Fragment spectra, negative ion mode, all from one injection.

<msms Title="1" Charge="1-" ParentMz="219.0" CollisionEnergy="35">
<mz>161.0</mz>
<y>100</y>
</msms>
Ion formula probably C8H5Cl2O3-. Retention time: 16.8 min.

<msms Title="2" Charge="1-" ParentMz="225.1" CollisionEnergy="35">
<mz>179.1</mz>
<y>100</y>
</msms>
Ion formula probably C7H13O8-. A better scan would help confirm this. Retention time: 16.9 min.

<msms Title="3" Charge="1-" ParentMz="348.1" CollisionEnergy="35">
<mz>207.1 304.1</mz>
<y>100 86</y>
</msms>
Ion formula probably C16H18N3O4S-. A better scan would help confirm this. Retention time: 16.9 min.

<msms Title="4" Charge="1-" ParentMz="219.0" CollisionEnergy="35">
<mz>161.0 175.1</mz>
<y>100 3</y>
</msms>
The ion is C8H5Cl2O3-. Retention time: 16.9 min.

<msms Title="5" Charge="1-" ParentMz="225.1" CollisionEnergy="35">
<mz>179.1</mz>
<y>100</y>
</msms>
Ion formula probably C7H13O8-. A better scan would help confirm this. Retention time: 16.9 min.

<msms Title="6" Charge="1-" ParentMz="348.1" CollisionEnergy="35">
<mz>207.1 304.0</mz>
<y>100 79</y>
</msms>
[M-H]- of C16H19N3O4S; a weak lead is Ampicillin, CC1(C)SC2C(NC(=O)C(N)c3ccccc3)C(=O)N2C1C(=O)O or something close to it. A better scan would help confirm this. Estimated probability 0.56. Retention time: 16.9 min.
Possible structures for C16H19N3O4S [M-H]- (probability): Ampicillin, CC1(C)SC2C(NC(=O)C(N)c3ccccc3)C(=O)N2C1C(=O)O, p=56%; CC1(C)SC2CN(NC(=O)Cc3ccccc3)C(=O)N2C1C(=O)O, p=6%; Penicillin T, CC1(C)SC2C(NC(=O)Cc3ccc(N)cc3)C(=O)N2C1C(=O)O, p=6%; cephradine, CC1=C(C(=O)O)N2C(=O)C(NC(=O)C(N)C3=CCC=CC3)C2SC1, p=4%; something else, p=28%

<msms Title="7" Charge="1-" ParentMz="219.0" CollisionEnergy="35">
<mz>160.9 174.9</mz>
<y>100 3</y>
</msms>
Ion formula probably C8H5Cl2O3-. A better scan would help confirm this. Retention time: 16.9 min.

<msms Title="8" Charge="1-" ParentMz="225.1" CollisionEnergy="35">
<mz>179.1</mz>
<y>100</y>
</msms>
Ion formula probably C7H13O8-. Estimated probability 0.68. Retention time: 16.9 min.

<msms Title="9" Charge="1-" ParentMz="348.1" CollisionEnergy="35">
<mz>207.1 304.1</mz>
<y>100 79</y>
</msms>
Ion formula probably C16H18N3O4S-. A better scan would help confirm this. Retention time: 16.9 min.

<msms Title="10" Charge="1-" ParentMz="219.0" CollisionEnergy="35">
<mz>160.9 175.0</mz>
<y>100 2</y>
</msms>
Ion formula probably C8H5Cl2O3-. A better scan would help confirm this. Retention time: 16.9 min.

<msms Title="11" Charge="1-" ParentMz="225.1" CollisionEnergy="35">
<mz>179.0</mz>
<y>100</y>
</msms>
Ion formula probably C7H13O8-. A better scan would help confirm this. Retention time: 17.0 min.

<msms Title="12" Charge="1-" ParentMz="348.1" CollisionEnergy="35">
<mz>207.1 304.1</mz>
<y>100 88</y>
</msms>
Ion formula probably C16H18N3O4S-. A better scan would help confirm this. Retention time: 17.0 min.

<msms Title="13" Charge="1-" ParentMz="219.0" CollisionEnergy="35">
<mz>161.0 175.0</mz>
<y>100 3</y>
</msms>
The ion is C8H5Cl2O3-. Retention time: 17.0 min.

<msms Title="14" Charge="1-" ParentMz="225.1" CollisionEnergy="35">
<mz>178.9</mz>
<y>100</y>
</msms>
Ion formula probably C7H13O8-. A better scan would help confirm this. Retention time: 17.0 min.

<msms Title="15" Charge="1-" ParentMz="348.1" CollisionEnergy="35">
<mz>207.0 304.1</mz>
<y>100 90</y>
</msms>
[M-H]- of C16H19N3O4S; a weak lead is Ampicillin, CC1(C)SC2C(NC(=O)C(N)c3ccccc3)C(=O)N2C1C(=O)O or something close to it. A better scan would help confirm this. Estimated probability 0.56. Retention time: 17.0 min.
Possible structures for C16H19N3O4S [M-H]- (probability): Ampicillin, CC1(C)SC2C(NC(=O)C(N)c3ccccc3)C(=O)N2C1C(=O)O, p=56%; CC1(C)SC2CN(NC(=O)Cc3ccccc3)C(=O)N2C1C(=O)O, p=6%; Penicillin T, CC1(C)SC2C(NC(=O)Cc3ccc(N)cc3)C(=O)N2C1C(=O)O, p=6%; cephradine, CC1=C(C(=O)O)N2C(=O)C(NC(=O)C(N)C3=CCC=CC3)C2SC1, p=4%; something else, p=28%

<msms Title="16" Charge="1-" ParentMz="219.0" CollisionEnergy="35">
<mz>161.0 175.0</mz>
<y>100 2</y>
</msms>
The ion is C8H5Cl2O3-. A better scan would help confirm this. Retention time: 17.0 min.

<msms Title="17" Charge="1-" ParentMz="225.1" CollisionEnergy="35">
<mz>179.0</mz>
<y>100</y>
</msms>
Ion formula probably C7H13O8-. A better scan would help confirm this. Retention time: 17.0 min.

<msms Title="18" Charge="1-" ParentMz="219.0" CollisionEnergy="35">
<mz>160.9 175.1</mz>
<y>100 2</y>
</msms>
The ion is C8H5Cl2O3-. A better scan would help confirm this. Retention time: 17.0 min.

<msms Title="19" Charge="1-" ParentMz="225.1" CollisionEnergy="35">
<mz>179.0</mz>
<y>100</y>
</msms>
Ion formula probably C7H13O8-. A better scan would help confirm this. Retention time: 17.0 min.

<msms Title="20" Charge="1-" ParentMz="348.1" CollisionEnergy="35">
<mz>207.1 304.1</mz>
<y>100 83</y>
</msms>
[M-H]- of C16H19N3O4S; a weak lead is Ampicillin, CC1(C)SC2C(NC(=O)C(N)c3ccccc3)C(=O)N2C1C(=O)O or something close to it. A better scan would help confirm this. Estimated probability 0.68. Retention time: 17.0 min.
Possible structures for C16H19N3O4S [M-H]- (probability): Ampicillin, CC1(C)SC2C(NC(=O)C(N)c3ccccc3)C(=O)N2C1C(=O)O, p=68%; Penicillin T, CC1(C)SC2C(NC(=O)Cc3ccc(N)cc3)C(=O)N2C1C(=O)O, p=3%; something else, p=29%

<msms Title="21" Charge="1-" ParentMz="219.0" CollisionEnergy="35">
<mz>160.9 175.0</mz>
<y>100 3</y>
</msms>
Ion formula probably C8H5Cl2O3-. Retention time: 17.1 min.

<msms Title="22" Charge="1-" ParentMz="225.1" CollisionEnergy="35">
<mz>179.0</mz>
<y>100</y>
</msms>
Ion formula probably C7H13O8-. A better scan would help confirm this. Retention time: 17.1 min.

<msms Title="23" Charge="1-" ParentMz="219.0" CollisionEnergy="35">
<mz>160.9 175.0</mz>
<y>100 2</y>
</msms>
Ion formula probably C8H5Cl2O3-. Retention time: 17.1 min.

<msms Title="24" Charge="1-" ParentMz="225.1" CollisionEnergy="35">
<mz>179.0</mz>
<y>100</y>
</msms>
Ion formula probably C7H13O8-. A better scan would help confirm this. Retention time: 17.1 min.

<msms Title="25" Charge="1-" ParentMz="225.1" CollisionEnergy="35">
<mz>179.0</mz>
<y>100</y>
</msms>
Ion formula probably C7H13O8-. A better scan would help confirm this. Retention time: 17.1 min.

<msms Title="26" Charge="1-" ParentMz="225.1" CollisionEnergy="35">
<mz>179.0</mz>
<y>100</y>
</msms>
Ion formula probably C7H13O8-. A better scan would help confirm this. Retention time: 17.2 min.

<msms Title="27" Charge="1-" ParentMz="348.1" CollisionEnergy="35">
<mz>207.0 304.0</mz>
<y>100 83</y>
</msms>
[M-H]- of C16H19N3O4S; a weak lead is Ampicillin, CC1(C)SC2C(NC(=O)C(N)c3ccccc3)C(=O)N2C1C(=O)O or something close to it. A better scan would help confirm this. Estimated probability 0.68. Retention time: 17.2 min.
Possible structures for C16H19N3O4S [M-H]- (probability): Ampicillin, CC1(C)SC2C(NC(=O)C(N)c3ccccc3)C(=O)N2C1C(=O)O, p=68%; Penicillin T, CC1(C)SC2C(NC(=O)Cc3ccc(N)cc3)C(=O)N2C1C(=O)O, p=3%; something else, p=29%

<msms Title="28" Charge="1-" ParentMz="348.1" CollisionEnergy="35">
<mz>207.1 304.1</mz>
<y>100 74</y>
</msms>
Ion formula probably C16H18N3O4S-. A better scan would help confirm this. Retention time: 17.2 min.

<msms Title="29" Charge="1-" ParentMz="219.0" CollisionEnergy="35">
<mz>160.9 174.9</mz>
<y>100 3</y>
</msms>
The ion is C8H5Cl2O3-. A better scan would help confirm this. Retention time: 17.2 min.

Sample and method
Listed for the study as a whole: Jatropha curcas, blank sample
MS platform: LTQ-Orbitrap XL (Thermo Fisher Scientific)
Run details: dev stage: stage 2; tissue: fruit; isolate: KDRI2022_SE15_JC0002
Study: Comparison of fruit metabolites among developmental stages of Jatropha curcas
